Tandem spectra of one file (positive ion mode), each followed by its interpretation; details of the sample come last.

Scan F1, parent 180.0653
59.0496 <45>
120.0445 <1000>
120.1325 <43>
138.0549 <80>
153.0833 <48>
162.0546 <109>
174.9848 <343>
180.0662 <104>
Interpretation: [M+H]+ of C9H9NO3, probably N-Acetylanthranilic acid, CC(=O)Nc1ccccc1C(=O)O. (p = 0.79). Retention time: 2.2 min.
Annotated peaks: 59.0496 C3H7O+; 120.0445 C7H6NO+ (C2H4O2 lost); 138.0549 C7H8NO2+ (C2H2O lost); 162.0546 C9H8NO2+ (H2O lost); 180.0662 precursor
Chance of each structure for C9H9NO3 [M+H]+: N-Acetylanthranilic acid, CC(=O)Nc1ccccc1C(=O)O 79%; something else 21%

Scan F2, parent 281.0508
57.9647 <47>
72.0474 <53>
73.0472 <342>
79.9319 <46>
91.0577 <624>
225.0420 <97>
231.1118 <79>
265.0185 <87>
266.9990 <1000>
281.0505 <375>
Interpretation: Reads as siloxane background ion. (p = 0.95). Retention time: 2.3 min.

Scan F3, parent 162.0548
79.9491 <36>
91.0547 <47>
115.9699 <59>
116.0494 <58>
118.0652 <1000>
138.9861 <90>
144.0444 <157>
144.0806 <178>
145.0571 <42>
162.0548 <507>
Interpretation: Ion C9H8NO2+, likely [M+H]+ of C9H7NO2; structure open. A better scan would help confirm this. (p = 0.74). Retention time: 2.3 min.
Annotated peaks: 91.0547 C7H7+ (C2HNO2 lost); 116.0494 C8H6N+ (CH2O2 lost); 118.0652 C8H8N+ (CO2 lost); 144.0444 C9H6NO+ (H2O lost); 162.0548 precursor

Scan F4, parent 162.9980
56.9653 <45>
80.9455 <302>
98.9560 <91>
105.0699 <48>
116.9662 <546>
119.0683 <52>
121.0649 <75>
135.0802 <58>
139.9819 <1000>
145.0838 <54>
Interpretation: Reads as inorganic or metal-containing ion. (p = 0.80). Retention time: 2.3 min.

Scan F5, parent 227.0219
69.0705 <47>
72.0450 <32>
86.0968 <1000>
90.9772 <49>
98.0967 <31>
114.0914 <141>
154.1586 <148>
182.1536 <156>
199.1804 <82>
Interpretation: No confident formula. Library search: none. Retention time: 2.3 min.

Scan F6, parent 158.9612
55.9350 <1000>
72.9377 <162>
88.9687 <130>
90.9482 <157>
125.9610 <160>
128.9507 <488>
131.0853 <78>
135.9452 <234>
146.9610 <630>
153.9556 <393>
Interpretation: Reads as inorganic or metal-containing ion. (p = 0.80). Retention time: 2.4 min.

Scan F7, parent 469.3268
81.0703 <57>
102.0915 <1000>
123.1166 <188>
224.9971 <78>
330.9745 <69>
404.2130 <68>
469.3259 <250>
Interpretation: Tentative composition C25H45N2O6+. (p = 0.52). Retention time: 2.4 min.
Annotated peaks: 81.0703 C6H9+; 102.0915 C5H12NO+; 123.1166 C9H15+; 469.3259 precursor

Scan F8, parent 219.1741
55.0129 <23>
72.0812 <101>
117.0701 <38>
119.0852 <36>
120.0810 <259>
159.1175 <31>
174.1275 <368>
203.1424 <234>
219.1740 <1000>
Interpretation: Fragments with one fitting formula: 174.1275 C12H16N+, 159.1175 C12H15+, 117.0701 C9H9+. No confident formula. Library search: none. Retention time: 2.5 min.

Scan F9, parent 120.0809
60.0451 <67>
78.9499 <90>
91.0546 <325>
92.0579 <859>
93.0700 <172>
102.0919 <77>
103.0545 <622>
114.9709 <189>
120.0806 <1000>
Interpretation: The ion is C8H10N+. Retention time: 2.5 min.

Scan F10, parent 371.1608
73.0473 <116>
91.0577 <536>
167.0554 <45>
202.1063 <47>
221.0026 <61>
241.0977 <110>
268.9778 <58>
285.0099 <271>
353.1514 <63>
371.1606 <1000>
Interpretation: Reads as siloxane background ion. (p = 0.95). Retention time: 2.6 min.

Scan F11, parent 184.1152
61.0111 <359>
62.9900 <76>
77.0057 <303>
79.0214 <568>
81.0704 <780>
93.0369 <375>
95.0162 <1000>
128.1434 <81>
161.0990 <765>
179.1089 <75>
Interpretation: Fragments with one fitting formula: 81.0704 C6H9+. No confident formula. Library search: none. Retention time: 2.6 min.

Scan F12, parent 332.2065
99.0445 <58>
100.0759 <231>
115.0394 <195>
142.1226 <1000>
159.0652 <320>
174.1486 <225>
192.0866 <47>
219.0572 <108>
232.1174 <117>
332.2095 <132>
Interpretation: Tentative composition C16H30NO6+. (p = 0.83). Retention time: 2.6 min.
Annotated peaks: 99.0445 C5H7O2+; 100.0759 C5H10NO+; 115.0394 C5H7O3+; 142.1226 C8H16NO+; 159.0652 C7H11O4+; 174.1486 C9H20NO2+; 192.0866 C7H14NO5+; 232.1174 C10H18NO5+; 332.2095 precursor

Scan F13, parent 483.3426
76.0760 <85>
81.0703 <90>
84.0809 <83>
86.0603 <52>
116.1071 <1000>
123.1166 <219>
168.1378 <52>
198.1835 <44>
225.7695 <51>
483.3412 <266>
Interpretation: Ranked ion formulas (unconfirmed): C26H47N2O6+, score 0.76. Assuming C26H47N2O6+: fragments: 168.1378 C10H18NO+, 123.1166 C9H15+, 116.1071 C6H14NO+, 86.0603 C4H8NO+, 84.0809 C5H10N+, 81.0703 C6H9+, 76.0760 C3H10NO+. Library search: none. Retention time: 2.6 min.

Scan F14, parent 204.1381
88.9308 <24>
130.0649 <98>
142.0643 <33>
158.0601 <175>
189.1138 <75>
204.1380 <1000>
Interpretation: Tentative composition C13H18NO+. Retention time: 2.7 min.

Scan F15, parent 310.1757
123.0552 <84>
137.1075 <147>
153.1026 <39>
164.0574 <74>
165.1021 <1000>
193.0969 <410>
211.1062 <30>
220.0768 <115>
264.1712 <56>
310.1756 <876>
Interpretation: Ion C15H24N3O4+, likely [M+H]+ of C15H23N3O4; structure open. Class: Carboxylic acids and derivatives. (p = 0.85). Retention time: 2.7 min.
Annotated peaks: 123.0552 C6H7N2O+; 137.1075 C8H13N2+; 165.1021 C9H13N2O+; 193.0969 C10H13N2O2+; 264.1712 C14H22N3O2+ (CH2O2 lost); 310.1756 precursor

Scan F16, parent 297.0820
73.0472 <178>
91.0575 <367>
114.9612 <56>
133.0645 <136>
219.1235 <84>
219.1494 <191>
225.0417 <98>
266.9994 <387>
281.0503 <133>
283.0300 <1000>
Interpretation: Reads as iron adduct ion (FeC10H25O4S+). (p = 0.68). Retention time: 2.7 min.

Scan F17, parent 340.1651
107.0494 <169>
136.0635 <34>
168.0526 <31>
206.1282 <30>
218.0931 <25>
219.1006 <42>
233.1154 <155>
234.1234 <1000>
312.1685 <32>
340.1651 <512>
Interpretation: Ion C19H22N3O3+, likely [M+H]+ of C19H21N3O3; structure open. (p = 0.81). Retention time: 2.8 min.
Annotated peaks: 107.0494 C7H7O+; 233.1154 C12H15N3O2+•; 234.1234 C12H16N3O2+; 340.1651 precursor

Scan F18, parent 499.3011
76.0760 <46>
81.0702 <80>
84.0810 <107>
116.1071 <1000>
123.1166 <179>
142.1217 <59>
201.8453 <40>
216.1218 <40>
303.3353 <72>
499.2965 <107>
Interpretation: Fragments with one fitting formula: 123.1166 C9H15+, 116.1071 C6H14NO+, 84.0810 C5H10N+, 81.0702 C6H9+. No confident formula. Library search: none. Retention time: 2.9 min.

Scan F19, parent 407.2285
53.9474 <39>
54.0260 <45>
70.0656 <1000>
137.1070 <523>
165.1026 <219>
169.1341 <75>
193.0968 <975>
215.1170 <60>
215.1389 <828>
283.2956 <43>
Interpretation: Ion C20H31N4O5+, likely [M+H]+ of C20H30N4O5; structure open. (p = 0.84). Retention time: 2.9 min.
Annotated peaks: 70.0656 C4H8N+; 137.1070 C8H13N2+; 165.1026 C9H13N2O+; 169.1341 C9H17N2O+; 193.0968 C10H13N2O2+; 215.1389 C10H19N2O3+

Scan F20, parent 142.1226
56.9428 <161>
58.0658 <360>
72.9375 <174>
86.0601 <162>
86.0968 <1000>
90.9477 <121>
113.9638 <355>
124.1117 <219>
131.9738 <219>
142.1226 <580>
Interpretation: Ion C8H16NO+, likely [M+H]+ of C8H15NO; structure open. (p = 0.80). Retention time: 2.9 min.
Annotated peaks: 58.0658 C3H8N+ (C5H8O lost); 86.0601 C4H8NO+ (C4H8 lost); 86.0968 C5H12N+ (C3H4O lost); 124.1117 C8H14N+ (H2O lost); 142.1226 precursor

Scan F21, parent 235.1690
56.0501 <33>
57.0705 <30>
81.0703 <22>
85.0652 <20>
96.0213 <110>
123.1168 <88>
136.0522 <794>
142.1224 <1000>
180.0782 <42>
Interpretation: Tentative composition C15H23O2+. Much of the strong signal is not assigned to this ion. Retention time: 2.9 min.

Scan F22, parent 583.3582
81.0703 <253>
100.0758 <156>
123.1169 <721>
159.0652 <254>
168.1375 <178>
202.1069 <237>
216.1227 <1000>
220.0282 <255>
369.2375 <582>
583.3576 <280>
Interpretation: Fragments with one fitting formula: 159.0652 C7H11O4+, 123.1169 C9H15+, 100.0758 C5H10NO+, 81.0703 C6H9+. No confident formula. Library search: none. Retention time: 2.9 min.

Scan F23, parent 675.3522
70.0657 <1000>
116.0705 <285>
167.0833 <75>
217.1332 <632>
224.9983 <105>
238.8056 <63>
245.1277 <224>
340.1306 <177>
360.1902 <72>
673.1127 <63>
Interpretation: Fragments with one fitting formula: 116.0705 C5H10NO2+, 70.0657 C4H8N+. Possible markers: 70.0657 (proline immonium). No confident formula. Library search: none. Retention time: 2.9 min.

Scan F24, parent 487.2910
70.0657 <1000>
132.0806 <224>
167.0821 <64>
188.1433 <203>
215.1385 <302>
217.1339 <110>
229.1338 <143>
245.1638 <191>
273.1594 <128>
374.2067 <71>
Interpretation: Fragments with one fitting formula: 167.0821 C8H11N2O2+, 132.0806 C9H10N+, 70.0657 C4H8N+. Possible markers: 70.0657 (proline immonium). No confident formula. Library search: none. Retention time: 3.0 min.

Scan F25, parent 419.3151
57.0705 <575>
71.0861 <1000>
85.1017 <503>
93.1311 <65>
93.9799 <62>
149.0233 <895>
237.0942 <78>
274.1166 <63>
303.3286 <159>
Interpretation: Ion C26H43O4+, likely [M+H]+ of C26H42O4; structure open. Class: Benzene and substituted derivatives. (p = 0.97). Retention time: 3.0 min.
Annotated peaks: 57.0705 C4H9+; 71.0861 C5H11+; 85.1017 C6H13+; 149.0233 C8H5O3+
Chance of each structure for C26H42O4 [M+H]+: Diisononyl phthalate, CC(C)CCCCCCOC(=O)c1ccccc1C(=O)OCCCCCCC(C)C 30%; Bis(3,5,5-trimethylhexyl) phthalate, CC(CCOC(=O)c1ccccc1C(=O)OCCC(C)CC(C)(C)C)CC(C)(C)C 5%; bis(2,4-dimethylheptyl) benzene-1,2-dicarboxylate, CCCC(C)CC(C)COC(=O)c1ccccc1C(=O)OCC(C)CC(C)CCC 3%; something else 62%

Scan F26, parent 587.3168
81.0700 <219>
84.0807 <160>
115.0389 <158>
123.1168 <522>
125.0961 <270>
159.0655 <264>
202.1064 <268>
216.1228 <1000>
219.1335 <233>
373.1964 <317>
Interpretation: Fragments with one fitting formula: 159.0655 C7H11O4+, 125.0961 C8H13O+, 123.1168 C9H15+, 115.0389 C5H7O3+, 84.0807 C5H10N+, 81.0700 C6H9+. Possible markers: 84.0807 (lysine or pipecolate immonium). No confident formula. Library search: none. Retention time: 3.0 min.

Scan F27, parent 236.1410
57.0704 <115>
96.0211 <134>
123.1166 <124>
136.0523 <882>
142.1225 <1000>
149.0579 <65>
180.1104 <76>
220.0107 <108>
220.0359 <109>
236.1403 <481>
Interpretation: Fragments with one fitting formula: 142.1225 C8H16NO+, 123.1166 C9H15+, 57.0704 C4H9+. Ranked ion formulas (unconfirmed): C11H23ClNO2+, score 0.13. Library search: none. Retention time: 3.0 min.

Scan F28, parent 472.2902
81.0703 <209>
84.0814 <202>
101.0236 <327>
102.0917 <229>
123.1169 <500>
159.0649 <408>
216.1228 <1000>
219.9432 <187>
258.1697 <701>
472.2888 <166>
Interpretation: Ranked ion formulas (unconfirmed): C24H42NO8+, score 0.83. Assuming C24H42NO8+: peaks explained: 258.1697 C13H24NO4+, 216.1228 C10H18NO4+, 159.0649 C7H11O4+, 123.1169 C9H15+, 101.0236 C4H5O3+, 81.0703 C6H9+. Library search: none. Retention time: 3.0 min.

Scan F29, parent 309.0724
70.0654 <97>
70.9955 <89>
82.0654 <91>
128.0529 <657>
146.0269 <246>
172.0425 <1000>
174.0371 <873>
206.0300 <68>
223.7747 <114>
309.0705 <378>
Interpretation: Tentatively CN1C(C(=O)O)CSC1C1CSC(c2ccccc2)=N1 (C14H16N2O2S2, [M+H]+). Class: Carboxylic acids and derivatives. (p = 0.59). Retention time: 3.0 min.
Annotated peaks: 70.0654 C4H8N+; 70.9955 C3H3S+; 82.0654 C5H8N+; 128.0529 C6H10NS+; 146.0269 C5H8NO2S+; 172.0425 C7H10NO2S+; 174.0371 C10H8NS+; 206.0300 C7H12NO2S2+; 309.0705 precursor
Chance of each structure for C14H16N2O2S2 [M+H]+: CN1C(C(=O)O)CSC1C1CSC(c2ccccc2)=N1 59%; something else 41%

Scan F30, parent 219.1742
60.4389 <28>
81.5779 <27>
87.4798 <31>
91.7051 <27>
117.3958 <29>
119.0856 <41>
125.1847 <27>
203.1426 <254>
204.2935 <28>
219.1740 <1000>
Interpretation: The ion is C15H23O+. A better scan would help confirm this. (p = 0.97). Retention time: 3.0 min.
Annotated peaks: 119.0856 C9H11+; 203.1426 C14H19O+ (CH4 lost); 219.1740 precursor
Chance of each structure: 3,5-Di-tert-butylbenzaldehyde, CC(C)(C)c1cc(C=O)cc(C(C)(C)C)c1 as [M+H]+ 12%; 3,5-Di-tert-butyl-4-hydroxybenzyl alcohol, CC(C)(C)c1cc(CO)cc(C(C)(C)C)c1O as [M+H-H2O]+ 3%; something else 85%

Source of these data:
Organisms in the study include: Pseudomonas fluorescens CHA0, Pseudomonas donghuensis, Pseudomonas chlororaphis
MS platform: Q Exactive HF
Preparation in this study: Dichloromethane extraction of bacterial cultures; Q Exactive HF LC-MS/MS.
Extract: dichloromethane
Dataset: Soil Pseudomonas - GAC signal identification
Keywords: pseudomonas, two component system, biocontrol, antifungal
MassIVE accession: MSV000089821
